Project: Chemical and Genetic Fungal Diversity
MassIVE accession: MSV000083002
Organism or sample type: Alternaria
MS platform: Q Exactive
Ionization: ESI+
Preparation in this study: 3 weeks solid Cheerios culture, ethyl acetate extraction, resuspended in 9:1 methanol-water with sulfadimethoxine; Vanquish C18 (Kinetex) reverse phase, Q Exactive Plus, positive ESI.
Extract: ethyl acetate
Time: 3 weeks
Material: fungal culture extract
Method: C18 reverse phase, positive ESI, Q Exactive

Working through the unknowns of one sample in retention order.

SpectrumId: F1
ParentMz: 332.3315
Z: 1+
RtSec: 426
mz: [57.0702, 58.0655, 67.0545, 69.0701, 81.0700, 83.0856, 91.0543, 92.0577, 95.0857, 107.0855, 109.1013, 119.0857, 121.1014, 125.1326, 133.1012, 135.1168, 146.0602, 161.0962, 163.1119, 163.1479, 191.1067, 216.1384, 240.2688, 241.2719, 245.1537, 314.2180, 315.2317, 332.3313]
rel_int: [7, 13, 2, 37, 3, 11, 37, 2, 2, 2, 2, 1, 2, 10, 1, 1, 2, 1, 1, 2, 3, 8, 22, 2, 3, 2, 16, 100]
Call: [M]+ of C23H42N; probably Benzyl-dimethyl-tetradecylammonium, CCCCCCCCCCCCCC[N+](C)(C)Cc1ccccc1 or a near isomer.
Possible structures for C23H42N [M]+ (probability): Benzyl-dimethyl-tetradecylammonium, CCCCCCCCCCCCCC[N+](C)(C)Cc1ccccc1: 0.78 | something else: 0.22
Peaks: 332.3313 C23H42N+ precursor | 240.2688 C16H34N+ | 163.1479 C12H19+ | 125.1326 C9H17+ | 109.1013 C8H13+ | 107.0855 C8H11+ | 95.0857 C7H11+ | 91.0543 C7H7+ | 83.0856 C6H11+ | 81.0700 C6H9+ | 69.0701 C5H9+ | 67.0545 C5H7+ | 58.0655 C3H8N+ | 57.0702 C4H9+

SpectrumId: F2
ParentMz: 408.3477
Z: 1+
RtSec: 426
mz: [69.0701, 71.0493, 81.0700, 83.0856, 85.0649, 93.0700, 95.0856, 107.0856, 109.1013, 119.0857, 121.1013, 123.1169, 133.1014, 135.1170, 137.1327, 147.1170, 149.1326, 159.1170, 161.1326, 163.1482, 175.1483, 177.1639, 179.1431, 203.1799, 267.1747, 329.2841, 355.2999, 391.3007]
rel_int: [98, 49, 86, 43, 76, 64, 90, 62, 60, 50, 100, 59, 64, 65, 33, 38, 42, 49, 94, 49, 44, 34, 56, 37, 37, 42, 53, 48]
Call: Ion C25H46NO3+, likely [M+NH4]+ of C25H42O3; structure open.
Peaks: 355.2999 C25H39O+ | 329.2841 C23H37O+ | 203.1799 C15H23+ | 179.1431 C12H19O+ | 177.1639 C13H21+ | 175.1483 C13H19+ | 163.1482 C12H19+ | 161.1326 C12H17+ | 159.1170 C12H15+ | 149.1326 C11H17+ | 147.1170 C11H15+ | 137.1327 C10H17+ | 135.1170 C10H15+ | 119.0857 C9H11+ | 109.1013 C8H13+ | 107.0856 C8H11+ | 95.0856 C7H11+ | 93.0700 C7H9+ | 85.0649 C5H9O+ | 83.0856 C6H11+ | 81.0700 C6H9+ | 71.0493 C4H7O+ | 69.0701 C5H9+

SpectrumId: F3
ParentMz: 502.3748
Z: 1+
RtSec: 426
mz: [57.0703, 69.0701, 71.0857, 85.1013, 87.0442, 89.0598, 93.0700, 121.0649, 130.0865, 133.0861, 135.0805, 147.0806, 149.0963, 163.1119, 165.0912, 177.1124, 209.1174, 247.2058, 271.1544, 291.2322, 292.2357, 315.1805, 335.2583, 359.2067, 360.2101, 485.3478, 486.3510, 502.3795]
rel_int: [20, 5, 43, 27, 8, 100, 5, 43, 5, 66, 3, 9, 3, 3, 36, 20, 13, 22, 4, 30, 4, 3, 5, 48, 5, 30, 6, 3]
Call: Tentatively CCCCCCCCCc1ccc(OCCOCCOCCOCCOCCOCCO)cc1 or a related isomer (C27H48O7, [M+NH4]+). Class: Benzene and substituted derivatives.
Possible structures for C27H48O7 [M+NH4]+ (probability): CCCCCCC(C)(C)c1ccc(OCCOCCOCCOCCOCCOCCO)cc1: 0.21 | CCCCCCCCCc1ccc(OCCOCCOCCOCCOCCOCCO)cc1: 0.14 | something else: 0.65
Peaks: 502.3795 C27H52NO7+ precursor | 485.3478 C27H49O7+ | 359.2067 C18H31O7+ | 271.1544 C14H23O5+ | 247.2058 C17H27O+ | 209.1174 C12H17O3+ | 165.0912 C10H13O2+ | 147.0806 C10H11O+ | 121.0649 C8H9O+ | 93.0700 C7H9+ | 87.0442 C4H7O2+ | 85.1013 C6H13+ | 71.0857 C5H11+ | 69.0701 C5H9+ | 57.0703 C4H9+

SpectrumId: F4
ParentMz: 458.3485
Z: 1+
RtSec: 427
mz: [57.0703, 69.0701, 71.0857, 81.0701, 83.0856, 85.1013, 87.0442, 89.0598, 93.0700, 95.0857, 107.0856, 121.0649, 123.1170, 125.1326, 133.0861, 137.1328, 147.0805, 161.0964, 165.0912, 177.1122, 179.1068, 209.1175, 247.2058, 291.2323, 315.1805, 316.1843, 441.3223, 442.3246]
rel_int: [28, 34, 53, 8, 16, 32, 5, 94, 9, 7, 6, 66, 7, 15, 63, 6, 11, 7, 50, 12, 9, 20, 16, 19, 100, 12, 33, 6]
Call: Tentatively CCCCCCCCCc1ccc(OCCOCCOCCOCCOCCO)cc1 or a related isomer (C25H44O6, [M+NH4]+). Class: Benzene and substituted derivatives.
Possible structures for C25H44O6 [M+NH4]+ (probability): CCCCCCC(C)(C)c1ccc(OCCOCCOCCOCCOCCO)cc1: 0.28 | CCCCCCCCCc1ccc(OCCOCCOCCOCCOCCO)cc1: 0.14 | something else: 0.58
Peaks: 441.3223 C25H45O6+ | 315.1805 C16H27O6+ | 247.2058 C17H27O+ | 209.1175 C12H17O3+ | 179.1068 C11H15O2+ | 165.0912 C10H13O2+ | 161.0964 C11H13O+ | 147.0805 C10H11O+ | 137.1328 C10H17+ | 125.1326 C9H17+ | 121.0649 C8H9O+ | 107.0856 C8H11+ | 95.0857 C7H11+ | 93.0700 C7H9+ | 87.0442 C4H7O2+ | 85.1013 C6H13+ | 83.0856 C6H11+ | 81.0701 C6H9+ | 71.0857 C5H11+ | 69.0701 C5H9+ | 57.0703 C4H9+

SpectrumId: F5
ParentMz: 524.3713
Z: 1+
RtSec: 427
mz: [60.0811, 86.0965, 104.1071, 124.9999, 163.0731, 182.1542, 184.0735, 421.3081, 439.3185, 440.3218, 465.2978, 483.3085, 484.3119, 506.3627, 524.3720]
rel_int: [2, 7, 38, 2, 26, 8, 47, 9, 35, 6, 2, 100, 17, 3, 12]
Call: Ion formula C26H55NO7P+; adduct and structure open.

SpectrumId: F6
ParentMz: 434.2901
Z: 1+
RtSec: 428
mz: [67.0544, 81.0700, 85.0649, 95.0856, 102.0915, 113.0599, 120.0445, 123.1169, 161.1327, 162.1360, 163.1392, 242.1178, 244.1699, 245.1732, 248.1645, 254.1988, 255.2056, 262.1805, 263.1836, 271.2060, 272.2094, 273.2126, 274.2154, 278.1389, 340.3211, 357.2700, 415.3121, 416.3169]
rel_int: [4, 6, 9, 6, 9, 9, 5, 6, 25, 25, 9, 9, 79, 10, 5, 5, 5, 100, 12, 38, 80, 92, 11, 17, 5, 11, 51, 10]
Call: Tentative composition C25H40NO5+. This scan alone may not settle the call.

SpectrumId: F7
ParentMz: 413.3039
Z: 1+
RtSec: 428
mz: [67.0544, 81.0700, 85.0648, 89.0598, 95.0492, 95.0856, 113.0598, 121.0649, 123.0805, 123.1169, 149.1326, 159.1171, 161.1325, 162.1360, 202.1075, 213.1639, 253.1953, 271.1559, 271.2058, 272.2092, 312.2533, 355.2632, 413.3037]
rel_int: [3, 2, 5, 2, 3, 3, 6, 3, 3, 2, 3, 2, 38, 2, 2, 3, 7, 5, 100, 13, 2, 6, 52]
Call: Tentative composition C25H42NaO3+. This ion alone may not settle the call.
Peaks: 413.3037 C25H42NaO3+ precursor | 271.2058 C19H27O+ | 161.1325 C12H17+ | 113.0598 C6H9O2+ | 85.0648 C5H9O+

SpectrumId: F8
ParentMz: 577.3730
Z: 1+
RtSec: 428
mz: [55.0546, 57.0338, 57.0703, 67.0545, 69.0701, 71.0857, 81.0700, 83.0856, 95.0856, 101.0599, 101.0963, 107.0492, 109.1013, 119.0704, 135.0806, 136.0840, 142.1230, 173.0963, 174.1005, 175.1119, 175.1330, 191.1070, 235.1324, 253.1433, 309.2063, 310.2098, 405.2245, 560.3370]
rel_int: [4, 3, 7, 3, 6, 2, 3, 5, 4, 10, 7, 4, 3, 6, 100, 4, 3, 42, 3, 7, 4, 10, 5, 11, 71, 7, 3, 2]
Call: Ion C33H53O8+, likely [M+H]+ of C33H52O8; structure open.
Possible structures for C33H52O8 [M+H]+ (probability): CCCCOCCOCC(O)COc1ccc(C(C)(C)c2ccc(OCC(O)COCCOCCCC)cc2)cc1 (in silico): 0.17 | something else: 0.83
Peaks: 309.2063 C18H29O4+ | 253.1433 C14H21O4+ | 235.1324 C14H19O3+ | 191.1070 C12H15O2+ | 175.1330 C9H19O3+ | 175.1119 C12H15O+ | 173.0963 C12H13O+ | 135.0806 C9H11O+ | 119.0704 C5H11O3+ | 107.0492 C7H7O+ | 101.0963 C6H13O+ | 101.0599 C5H9O2+ | 83.0856 C6H11+ | 69.0701 C5H9+ | 57.0703 C4H9+ | 55.0546 C4H7+

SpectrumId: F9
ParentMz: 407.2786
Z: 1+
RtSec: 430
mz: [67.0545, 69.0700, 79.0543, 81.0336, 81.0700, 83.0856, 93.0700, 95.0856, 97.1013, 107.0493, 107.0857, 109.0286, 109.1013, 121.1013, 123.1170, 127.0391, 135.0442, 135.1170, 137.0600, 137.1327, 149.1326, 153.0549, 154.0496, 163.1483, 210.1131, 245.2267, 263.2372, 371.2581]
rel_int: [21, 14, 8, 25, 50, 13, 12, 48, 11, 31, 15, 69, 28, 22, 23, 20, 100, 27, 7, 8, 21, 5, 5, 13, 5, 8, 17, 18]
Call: Candidate ion formulas, none certain: C24H39O5+ 0.78. If C24H39O5+: main product ions: 371.2581 C24H35O3+, 263.2372 C18H31O+, 245.2267 C18H29+, 163.1483 C12H19+, 153.0549 C8H9O3+, 149.1326 C11H17+, 137.1327 C10H17+, 137.0600 C8H9O2+, 135.1170 C10H15+, 135.0442 C8H7O2+, 127.0391 C6H7O3+, 109.1013 C8H13+, 109.0286 C6H5O2+, 107.0857 C8H11+, 107.0493 C7H7O+, 97.1013 C7H13+, 95.0856 C7H11+, 93.0700 C7H9+, 83.0856 C6H11+, 81.0700 C6H9+, 81.0336 C5H5O+, 79.0543 C6H7+, 69.0700 C5H9+, 67.0545 C5H7+. Precursor loses 2 H2O to 371.2581.

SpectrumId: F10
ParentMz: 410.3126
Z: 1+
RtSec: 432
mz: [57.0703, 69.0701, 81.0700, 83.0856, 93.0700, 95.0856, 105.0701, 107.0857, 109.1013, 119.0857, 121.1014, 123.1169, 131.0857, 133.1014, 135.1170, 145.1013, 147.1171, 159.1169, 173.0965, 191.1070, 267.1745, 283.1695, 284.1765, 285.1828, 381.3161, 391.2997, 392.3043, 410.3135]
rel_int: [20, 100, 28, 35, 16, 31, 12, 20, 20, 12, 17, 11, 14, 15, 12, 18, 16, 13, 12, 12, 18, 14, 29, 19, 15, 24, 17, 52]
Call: Tentative composition C28H41O2+. The selected precursor is its M+1 isotope peak.

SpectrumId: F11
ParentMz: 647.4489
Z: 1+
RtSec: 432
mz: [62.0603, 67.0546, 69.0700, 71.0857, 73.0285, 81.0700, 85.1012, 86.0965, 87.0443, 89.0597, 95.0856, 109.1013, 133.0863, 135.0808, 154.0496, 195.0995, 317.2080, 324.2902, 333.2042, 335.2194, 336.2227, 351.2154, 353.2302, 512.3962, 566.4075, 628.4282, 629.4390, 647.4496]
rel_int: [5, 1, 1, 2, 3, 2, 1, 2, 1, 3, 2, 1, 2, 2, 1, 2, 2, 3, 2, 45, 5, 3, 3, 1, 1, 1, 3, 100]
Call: Tentative composition C36H64NaO8+. This scan alone may not settle the call.
Peaks: 647.4496 C36H64NaO8+ precursor | 629.4390 C36H62NaO7+ | 353.2302 C18H34NaO5+ | 351.2154 C18H32NaO5+ | 335.2194 C18H32NaO4+ | 317.2080 C18H30NaO3+ | 195.0995 C9H16NaO3+ | 73.0285 C3H5O2+ | 71.0857 C5H11+

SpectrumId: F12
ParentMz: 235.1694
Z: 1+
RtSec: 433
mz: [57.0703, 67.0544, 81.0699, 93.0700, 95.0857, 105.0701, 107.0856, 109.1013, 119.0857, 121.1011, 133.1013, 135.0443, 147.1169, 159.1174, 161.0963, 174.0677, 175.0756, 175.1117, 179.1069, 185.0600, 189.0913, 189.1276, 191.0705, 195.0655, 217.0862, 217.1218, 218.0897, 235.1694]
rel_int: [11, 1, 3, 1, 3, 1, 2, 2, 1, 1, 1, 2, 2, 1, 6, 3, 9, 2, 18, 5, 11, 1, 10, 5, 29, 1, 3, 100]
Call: Ion C15H23O2+, likely [M+H]+ of C15H22O2; structure open.

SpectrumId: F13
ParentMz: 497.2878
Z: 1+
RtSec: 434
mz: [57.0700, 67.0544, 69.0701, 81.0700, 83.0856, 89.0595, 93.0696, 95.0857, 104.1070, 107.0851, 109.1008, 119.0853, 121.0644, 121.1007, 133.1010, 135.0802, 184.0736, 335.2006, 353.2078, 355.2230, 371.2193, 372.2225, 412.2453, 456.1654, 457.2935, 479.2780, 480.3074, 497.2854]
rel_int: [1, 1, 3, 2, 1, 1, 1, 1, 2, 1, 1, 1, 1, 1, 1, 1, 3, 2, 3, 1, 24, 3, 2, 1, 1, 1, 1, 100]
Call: Tentative composition C28H42NaO6+.
Peaks: 497.2854 C28H42NaO6+ precursor | 479.2780 C28H40NaO5+ | 371.2193 C21H32NaO4+ | 353.2078 C21H30NaO3+ | 184.0736 C9H12O4+• | 121.0644 C8H9O+ | 109.1008 C8H13+ | 107.0851 C8H11+ | 95.0857 C7H11+ | 83.0856 C6H11+ | 81.0700 C6H9+ | 69.0701 C5H9+ | 57.0700 C4H9+

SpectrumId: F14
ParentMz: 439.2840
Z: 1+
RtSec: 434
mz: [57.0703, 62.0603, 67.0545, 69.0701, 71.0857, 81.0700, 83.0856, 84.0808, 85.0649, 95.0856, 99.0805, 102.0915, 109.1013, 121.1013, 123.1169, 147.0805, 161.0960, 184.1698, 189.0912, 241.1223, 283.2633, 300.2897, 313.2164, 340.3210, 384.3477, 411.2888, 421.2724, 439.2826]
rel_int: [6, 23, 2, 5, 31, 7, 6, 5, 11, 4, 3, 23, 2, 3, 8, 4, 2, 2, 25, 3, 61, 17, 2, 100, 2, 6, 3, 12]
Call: Ion formula C28H39O4+; adduct and structure open. This scan alone may not settle the call. Some main peaks are unassigned, so the spectrum may be mixed.

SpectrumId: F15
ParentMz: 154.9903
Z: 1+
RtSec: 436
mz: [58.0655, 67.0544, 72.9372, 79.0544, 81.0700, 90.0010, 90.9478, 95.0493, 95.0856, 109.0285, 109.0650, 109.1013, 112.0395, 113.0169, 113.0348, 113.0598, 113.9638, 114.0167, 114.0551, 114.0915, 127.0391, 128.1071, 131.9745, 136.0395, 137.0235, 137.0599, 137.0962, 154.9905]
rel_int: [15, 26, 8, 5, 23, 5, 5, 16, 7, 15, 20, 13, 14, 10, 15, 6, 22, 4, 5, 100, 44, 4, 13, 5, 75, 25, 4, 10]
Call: Likely iron adduct ion: FeC4H7N2O+. This scan alone may not settle the call.

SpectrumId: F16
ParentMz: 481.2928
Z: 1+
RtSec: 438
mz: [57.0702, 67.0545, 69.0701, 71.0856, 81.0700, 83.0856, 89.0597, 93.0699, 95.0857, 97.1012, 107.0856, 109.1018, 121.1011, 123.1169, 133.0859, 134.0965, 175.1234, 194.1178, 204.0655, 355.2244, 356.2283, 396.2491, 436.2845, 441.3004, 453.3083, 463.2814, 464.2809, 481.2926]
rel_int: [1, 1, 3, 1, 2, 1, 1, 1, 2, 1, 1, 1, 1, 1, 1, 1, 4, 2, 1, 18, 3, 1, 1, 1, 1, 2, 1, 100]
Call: Ion C28H42NaO5+, likely [M+Na]+ of C28H42O5; structure open. Class: Prenol lipids. This scan alone may not settle the call.
Possible structures for C28H42O5 [M+Na]+ (probability): Chaxine B, CC(C)C(C)C=CC(C)C1CCC2C(=CC(=O)OC3(C)CCC(O)CC3=O)C(=O)CCC21C: 0.16 | something else: 0.84
Peaks: 481.2926 C28H42NaO5+ precursor | 463.2814 C28H40NaO4+ | 441.3004 C28H41O4+ | 355.2244 C21H32NaO3+ | 109.1018 C8H13+ | 107.0856 C8H11+ | 97.1012 C7H13+ | 95.0857 C7H11+ | 93.0699 C7H9+ | 83.0856 C6H11+ | 81.0700 C6H9+ | 71.0856 C5H11+ | 69.0701 C5H9+ | 67.0545 C5H7+ | 57.0702 C4H9+

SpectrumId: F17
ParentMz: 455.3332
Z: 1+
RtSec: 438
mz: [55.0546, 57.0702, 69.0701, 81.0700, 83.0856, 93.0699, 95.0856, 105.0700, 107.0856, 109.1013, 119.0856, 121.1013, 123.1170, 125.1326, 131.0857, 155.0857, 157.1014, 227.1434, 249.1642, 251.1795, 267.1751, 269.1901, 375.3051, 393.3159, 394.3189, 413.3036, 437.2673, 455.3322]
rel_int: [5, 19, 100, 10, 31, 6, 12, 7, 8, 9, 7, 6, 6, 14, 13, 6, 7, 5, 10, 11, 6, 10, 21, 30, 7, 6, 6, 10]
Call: Low-mass fragments fit 157.1014 C12H13+, 155.0857 C12H11+, 131.0857 C10H11+, 125.1326 C9H17+, 119.0856 C9H11+, 109.1013 C8H13+, 107.0856 C8H11+, 105.0700 C8H9+, 95.0856 C7H11+, 93.0699 C7H9+, 83.0856 C6H11+, 81.0700 C6H9+, 69.0701 C5H9+, 57.0702 C4H9+, 55.0546 C4H7+.

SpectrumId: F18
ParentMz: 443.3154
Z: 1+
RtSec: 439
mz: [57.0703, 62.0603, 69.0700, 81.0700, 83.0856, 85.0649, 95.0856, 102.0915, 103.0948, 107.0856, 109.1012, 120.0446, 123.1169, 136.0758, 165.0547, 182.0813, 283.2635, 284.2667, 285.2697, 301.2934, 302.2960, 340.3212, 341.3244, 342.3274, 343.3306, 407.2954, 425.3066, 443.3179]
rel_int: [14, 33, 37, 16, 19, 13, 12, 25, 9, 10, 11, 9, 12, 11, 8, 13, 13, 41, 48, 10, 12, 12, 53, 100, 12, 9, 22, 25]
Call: Ion formula C28H43O4+; adduct and structure open. This scan alone may not settle the call.
Peaks: 443.3179 C28H43O4+ precursor | 425.3066 C28H41O3+ | 407.2954 C28H39O2+ | 342.3274 C25H42+• | 302.2960 C22H38+• | 283.2635 C18H35O2+ | 165.0547 C9H9O3+ | 109.1012 C8H13+ | 107.0856 C8H11+ | 95.0856 C7H11+ | 85.0649 C5H9O+ | 83.0856 C6H11+ | 81.0700 C6H9+ | 69.0700 C5H9+ | 57.0703 C4H9+

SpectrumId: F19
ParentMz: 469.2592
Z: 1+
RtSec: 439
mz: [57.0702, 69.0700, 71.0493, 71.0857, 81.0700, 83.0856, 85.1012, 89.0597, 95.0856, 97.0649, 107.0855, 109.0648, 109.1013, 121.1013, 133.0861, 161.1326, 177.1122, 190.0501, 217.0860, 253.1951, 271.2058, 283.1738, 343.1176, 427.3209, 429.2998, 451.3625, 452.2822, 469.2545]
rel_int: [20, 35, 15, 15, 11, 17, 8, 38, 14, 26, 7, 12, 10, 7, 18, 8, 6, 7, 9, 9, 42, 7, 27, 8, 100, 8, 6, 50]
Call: Low-mass fragments fit 161.1326 C12H17+, 109.1013 C8H13+, 109.0648 C7H9O+, 107.0855 C8H11+, 97.0649 C6H9O+, 95.0856 C7H11+, 89.0597 C4H9O2+, 85.1012 C6H13+, 83.0856 C6H11+, 81.0700 C6H9+, 71.0857 C5H11+, 71.0493 C4H7O+, 69.0700 C5H9+, 57.0702 C4H9+. Possible markers: 89.0597 (polyethylene glycol unit).
